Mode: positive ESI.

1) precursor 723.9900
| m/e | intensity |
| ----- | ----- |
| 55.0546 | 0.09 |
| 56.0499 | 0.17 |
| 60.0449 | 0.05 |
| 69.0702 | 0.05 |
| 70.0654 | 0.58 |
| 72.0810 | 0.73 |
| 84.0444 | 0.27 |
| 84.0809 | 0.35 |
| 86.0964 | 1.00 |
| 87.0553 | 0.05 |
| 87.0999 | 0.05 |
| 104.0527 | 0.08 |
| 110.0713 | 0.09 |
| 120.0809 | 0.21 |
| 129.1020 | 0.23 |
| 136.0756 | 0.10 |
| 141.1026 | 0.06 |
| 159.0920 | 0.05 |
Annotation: Fragments with one fitting formula: 141.1026 C7H13N2O+, 136.0756 C8H10NO+, 129.1020 C6H13N2O+, 120.0809 C8H10N+, 110.0713 C5H8N3+, 87.0553 C3H7N2O+, 86.0964 C5H12N+, 84.0809 C5H10N+, 84.0444 C4H6NO+, 72.0810 C4H10N+, 70.0654 C4H8N+, 56.0499 C3H6N+, 55.0546 C4H7+. Commonly read as 120.0809 (phenylalanine immonium), 86.0964 (leucine or isoleucine immonium), 84.0809 (lysine or pipecolate immonium), though other structures fit. It comes off at 5.7 min.

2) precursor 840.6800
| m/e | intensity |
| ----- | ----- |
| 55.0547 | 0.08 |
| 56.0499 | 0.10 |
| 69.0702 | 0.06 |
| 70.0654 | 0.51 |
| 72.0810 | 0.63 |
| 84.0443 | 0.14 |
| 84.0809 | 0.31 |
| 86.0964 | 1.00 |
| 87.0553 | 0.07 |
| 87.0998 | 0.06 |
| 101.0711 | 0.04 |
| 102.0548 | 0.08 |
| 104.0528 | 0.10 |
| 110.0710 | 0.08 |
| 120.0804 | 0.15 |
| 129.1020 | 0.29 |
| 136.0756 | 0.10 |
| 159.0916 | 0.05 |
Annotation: Fragments with one fitting formula: 136.0756 C8H10NO+, 129.1020 C6H13N2O+, 120.0804 C8H10N+, 110.0710 C5H8N3+, 102.0548 C4H8NO2+, 87.0553 C3H7N2O+, 86.0964 C5H12N+, 84.0809 C5H10N+, 84.0443 C4H6NO+, 72.0810 C4H10N+, 70.0654 C4H8N+, 69.0702 C5H9+, 55.0547 C4H7+. Commonly read as 120.0804 (phenylalanine immonium), 86.0964 (leucine or isoleucine immonium), 84.0809 (lysine or pipecolate immonium), though other structures fit. It comes off at 5.9 min.

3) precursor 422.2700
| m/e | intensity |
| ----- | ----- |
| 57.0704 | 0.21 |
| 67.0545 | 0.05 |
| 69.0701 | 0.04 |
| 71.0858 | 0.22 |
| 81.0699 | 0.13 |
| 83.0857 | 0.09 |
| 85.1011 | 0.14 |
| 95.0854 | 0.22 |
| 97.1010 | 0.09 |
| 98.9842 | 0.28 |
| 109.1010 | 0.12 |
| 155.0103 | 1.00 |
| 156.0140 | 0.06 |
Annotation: Fragments with one fitting formula: 109.1010 C8H13+, 97.1010 C7H13+, 95.0854 C7H11+, 85.1011 C6H13+, 83.0857 C6H11+, 81.0699 C6H9+, 71.0858 C5H11+. It comes off at 6.7 min.

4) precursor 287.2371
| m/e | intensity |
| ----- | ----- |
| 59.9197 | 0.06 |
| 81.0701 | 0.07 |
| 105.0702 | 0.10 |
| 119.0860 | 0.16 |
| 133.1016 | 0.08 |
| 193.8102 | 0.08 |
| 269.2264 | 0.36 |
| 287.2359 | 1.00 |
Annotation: Likely formula C20H30O ([M+H]+, ion C20H31O+). It comes off at 6.8 min.
Possible structures (probability): Drostanolone, CC1CC2(C)C(CCC3C4CCC(O)C4(C)CCC32)CC1=O as [M+H-H2O]+, p=0.16; C=C1CC23CCC1CC2C1(C)CCCC(C)(C=O)C1CC3 as [M+H]+, p=0.04; oryzalexin S, CC1=CC2CCC3C(C)(CO)CC(O)CC3(C)C23CCC1C3 as [M+H-H2O]+, p=0.04; other, p=0.76
Assigned peaks: 81.0701: C6H9+; 105.0702: C8H9+; 119.0860: C9H11+; 133.1016: C10H13+; 269.2264: C20H29+ (loss of H2O); 287.2359: precursor

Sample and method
Source: Mus musculus
Acquired on: Q Exactive
Preparation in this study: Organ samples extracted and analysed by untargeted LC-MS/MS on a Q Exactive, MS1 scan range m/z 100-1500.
Sex: female
Material: lung
Title: ABX 3D Mouse Plates 22-28
